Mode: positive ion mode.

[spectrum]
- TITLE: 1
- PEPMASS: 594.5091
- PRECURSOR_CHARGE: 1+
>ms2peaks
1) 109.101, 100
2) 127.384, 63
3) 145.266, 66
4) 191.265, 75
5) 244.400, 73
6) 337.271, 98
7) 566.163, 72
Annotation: Best ion formula, uncertain: C36H68NO5+. Much of the strong signal is not assigned to this ion. Eluted at 802 s. CE 30.

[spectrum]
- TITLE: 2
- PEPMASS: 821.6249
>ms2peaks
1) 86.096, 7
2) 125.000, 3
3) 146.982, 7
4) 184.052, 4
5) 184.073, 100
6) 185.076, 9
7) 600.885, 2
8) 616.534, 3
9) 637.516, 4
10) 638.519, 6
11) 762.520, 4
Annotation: Likely the lipid PC O-40:6 (C48H86NO7P, [M+H]+). The selected precursor is its M+1 isotope peak. (p = 0.86). Eluted at 802 s. CE 30.

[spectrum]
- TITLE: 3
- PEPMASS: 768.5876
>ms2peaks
1) 95.085, 4 "C7H11+"
2) 184.073, 100 "C5H15NO4P+"
3) 627.535, 33 "C41H71O4+"
4) 628.533, 4
Annotation: Best ion formula, uncertain: C44H83NO7P+. Class: Glycerophospholipids. This scan alone may not settle the call. (p = 0.87) The spectrum may be mixed. Eluted at 802 s. CE 30.

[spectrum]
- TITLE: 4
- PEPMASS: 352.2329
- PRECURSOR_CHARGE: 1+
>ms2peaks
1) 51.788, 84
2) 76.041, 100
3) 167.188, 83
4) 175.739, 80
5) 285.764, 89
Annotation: Best ion formula, uncertain: C16H34NO7+. Another ion of the same compound would help confirm this. Much of the strong signal is not assigned to this ion. The spectrum may be mixed. Eluted at 802 s. CE 30.

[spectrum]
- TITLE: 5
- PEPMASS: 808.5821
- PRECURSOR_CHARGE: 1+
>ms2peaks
1) 86.096, 21 "C5H12N+"
2) 95.086, 3
3) 97.101, 3
4) 109.101, 3
5) 146.982, 100 "C2H5NaO4P+"
6) 184.073, 5
7) 265.252, 4
8) 467.253, 5 "C23H41NaO6P+"
9) 603.535, 31 "C39H71O4+"
10) 604.539, 3
11) 625.516, 71
12) 626.521, 7
13) 749.509, 32 "C41H75NaO8P+"
14) 750.516, 3
15) 808.583, 23 "C44H84NNaO8P+ precursor"
Annotation: Composition C44H84NNaO8P+; not identified further. Class: Glycerophospholipids. (p = 0.95). Eluted at 803 s. CE 30.

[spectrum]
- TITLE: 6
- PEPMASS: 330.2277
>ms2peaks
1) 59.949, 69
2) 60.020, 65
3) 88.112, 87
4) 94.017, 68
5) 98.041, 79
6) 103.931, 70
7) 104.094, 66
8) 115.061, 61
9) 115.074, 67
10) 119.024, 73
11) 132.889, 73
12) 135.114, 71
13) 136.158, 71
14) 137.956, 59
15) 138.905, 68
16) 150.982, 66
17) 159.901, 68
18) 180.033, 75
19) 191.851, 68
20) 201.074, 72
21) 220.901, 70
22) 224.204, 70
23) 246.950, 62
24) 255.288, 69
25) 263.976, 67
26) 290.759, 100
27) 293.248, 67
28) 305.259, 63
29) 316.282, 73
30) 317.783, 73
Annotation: Best ion formula, uncertain: C17H32NO5+. This scan alone may not settle the call. Much of the strong signal is not assigned to this ion. The spectrum may be mixed. Eluted at 804 s. CE 30.

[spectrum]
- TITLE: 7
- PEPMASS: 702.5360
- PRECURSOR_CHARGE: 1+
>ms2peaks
1) 89.059, 100 "C4H9O2+"
2) 133.086, 100 "C6H13O3+"
3) 284.047, 53
Annotation: Tentatively CCCCCCCCCCCCCOCCOCCOCCOCCOCCOCCOCCOCCOCCOCCOCCO or a related isomer (C35H72O12, [M+NH4]+). (p = 0.51). Eluted at 804 s. CE 30.
Chance of each structure for C35H72O12 [M+NH4]+: CCCCCCCCCCCCCOCCOCCOCCOCCOCCOCCOCCOCCOCCOCCOCCO (0.15) | none of these (0.85)

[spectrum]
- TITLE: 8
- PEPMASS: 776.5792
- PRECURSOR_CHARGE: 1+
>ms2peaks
1) 82.952, 14
2) 184.073, 32 "C5H15NO4P+"
3) 268.266, 16
4) 337.273, 100 "C21H37O3+"
5) 596.557, 16
Annotation: Best ion formula, uncertain: C42H83NO9P+. Class: Glycerophospholipids. (p = 0.82). Eluted at 805 s. CE 30.

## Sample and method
Organism or sample type: Caenorhabditis elegans
Instrument: Thermo Orbitrap ID-X Tribrid
Study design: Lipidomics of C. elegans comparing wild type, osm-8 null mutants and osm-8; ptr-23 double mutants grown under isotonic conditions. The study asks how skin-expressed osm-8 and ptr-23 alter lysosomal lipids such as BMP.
Genotype: wild type
Material: whole worms (day 1 adults)
Time: day 1 adult
Method: positive mode lipidomics, C18
Medium: NGM plates with OP50, 51 mM NaCl
Project: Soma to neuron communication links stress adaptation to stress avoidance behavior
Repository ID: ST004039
